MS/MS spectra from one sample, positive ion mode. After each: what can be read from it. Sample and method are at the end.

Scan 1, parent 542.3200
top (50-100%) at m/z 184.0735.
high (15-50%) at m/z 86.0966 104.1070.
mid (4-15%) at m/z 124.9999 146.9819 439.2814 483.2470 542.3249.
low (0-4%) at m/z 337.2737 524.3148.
Tentative composition C26H50NNaO7P+. Class: Glycerophospholipids. A better scan would help confirm this. Retention time: 9.9 min.

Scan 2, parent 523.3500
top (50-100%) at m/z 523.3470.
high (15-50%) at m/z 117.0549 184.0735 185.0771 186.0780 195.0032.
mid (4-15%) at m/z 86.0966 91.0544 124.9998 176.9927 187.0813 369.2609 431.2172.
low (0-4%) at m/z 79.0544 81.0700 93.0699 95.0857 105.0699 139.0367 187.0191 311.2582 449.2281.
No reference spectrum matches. No confident formula. By mass alone: 117.0549 C5H9O3+, 105.0699 C8H9+, 93.0699 C7H9+, 91.0544 C7H7+, 86.0966 C5H12N+, 81.0700 C6H9+, 79.0544 C6H7+. Retention time: 9.9 min.

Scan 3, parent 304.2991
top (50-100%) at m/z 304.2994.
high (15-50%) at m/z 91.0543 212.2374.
[M]+ of C21H38N: Benzododecinium, CCCCCCCCCCCC[N+](C)(C)Cc1ccccc1, or an isomer much like it. Class: Benzene and substituted derivatives. Retention time: 10.2 min.
Ranked candidates for C21H38N [M]+: Benzododecinium, CCCCCCCCCCCC[N+](C)(C)Cc1ccccc1 0.97; not listed 0.03

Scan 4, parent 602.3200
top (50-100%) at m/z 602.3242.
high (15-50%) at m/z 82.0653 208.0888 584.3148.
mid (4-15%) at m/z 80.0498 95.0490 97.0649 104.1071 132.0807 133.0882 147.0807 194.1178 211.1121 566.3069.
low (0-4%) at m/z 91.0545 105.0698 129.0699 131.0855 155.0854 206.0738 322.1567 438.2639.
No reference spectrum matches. No confident formula. By mass alone: 132.0807 C9H10N+, 129.0699 C10H9+, 105.0698 C8H9+, 104.1071 C5H14NO+, 97.0649 C6H9O+, 95.0490 C6H7O+, 82.0653 C5H8N+, 80.0498 C5H6N+. Often a marker: 104.1071 (choline); isomers are possible. Retention time: 10.3 min.

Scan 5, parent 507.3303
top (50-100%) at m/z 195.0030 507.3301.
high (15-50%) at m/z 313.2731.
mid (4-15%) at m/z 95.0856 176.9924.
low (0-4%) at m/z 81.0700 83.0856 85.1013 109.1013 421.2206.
Tentative composition C27H48NaO7+. Another ion of the same compound would help confirm this. Retention time: 10.7 min.

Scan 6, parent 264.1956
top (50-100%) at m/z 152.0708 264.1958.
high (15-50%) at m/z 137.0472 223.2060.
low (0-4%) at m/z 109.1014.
Tentative composition C16H26NO2+. Retention time: 10.8 min.
Ranked candidates for C16H25NO2 [M+H]+: octan-2-yl 4-(methylamino)benzoate, CCCCCCC(C)OC(=O)c1ccc(NC)cc1 0.09; 2-ethylhexyl 4-(methylamino)benzoate, CCCCC(CC)COC(=O)c1ccc(NC)cc1 0.06; not listed 0.85

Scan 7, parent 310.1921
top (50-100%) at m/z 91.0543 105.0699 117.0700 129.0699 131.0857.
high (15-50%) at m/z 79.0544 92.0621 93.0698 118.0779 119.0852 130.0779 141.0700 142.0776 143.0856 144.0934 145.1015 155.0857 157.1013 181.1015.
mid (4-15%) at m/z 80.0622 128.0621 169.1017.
Assigned ions: 129.0699 C10H9+, 105.0699 C8H9+. Tentative composition C19H24N3O+. Retention time: 11.1 min.

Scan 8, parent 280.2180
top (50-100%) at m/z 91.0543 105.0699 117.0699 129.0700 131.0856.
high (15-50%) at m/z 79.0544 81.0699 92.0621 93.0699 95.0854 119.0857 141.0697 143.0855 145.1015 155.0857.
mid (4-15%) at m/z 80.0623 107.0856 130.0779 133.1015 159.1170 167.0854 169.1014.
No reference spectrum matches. No confident formula. By mass alone: 79.0544 C6H7+. Retention time: 11.8 min.

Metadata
Source given for the study: environmental samples
Acquired on: Q Exactive
Study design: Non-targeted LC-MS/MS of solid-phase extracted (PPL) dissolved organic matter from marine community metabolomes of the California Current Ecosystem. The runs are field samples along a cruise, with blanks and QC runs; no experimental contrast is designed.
Sample metadata: extract: PPL solid-phase extraction, methanol elution; method: C18 reverse phase, positive ESI, Q Exactive; latitude and longitude as deposited: 34.85 N, 121.57 W; material: seawater dissolved organic matter
Dataset: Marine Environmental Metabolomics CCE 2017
